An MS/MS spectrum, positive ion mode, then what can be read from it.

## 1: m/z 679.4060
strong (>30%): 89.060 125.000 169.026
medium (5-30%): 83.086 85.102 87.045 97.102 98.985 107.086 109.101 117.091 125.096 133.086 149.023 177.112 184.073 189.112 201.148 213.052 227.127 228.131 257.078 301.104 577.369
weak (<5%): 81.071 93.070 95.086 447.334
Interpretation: By mass alone: 125.096 C8H13O+, 117.091 C6H13O2+, 109.101 C8H13+, 107.086 C8H11+, 97.102 C7H13+, 89.060 C4H9O2+, 87.045 C4H7O2+, 85.102 C6H13+, 83.086 C6H11+. No formula scored well. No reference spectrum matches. Retention 4.9 min.

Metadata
Source given for the study: environmental samples
MS platform: Q-Exactive
Preparation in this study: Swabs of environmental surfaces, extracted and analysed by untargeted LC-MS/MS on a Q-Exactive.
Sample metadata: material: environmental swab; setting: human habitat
Study: MS Human Habitat Group 2
Repository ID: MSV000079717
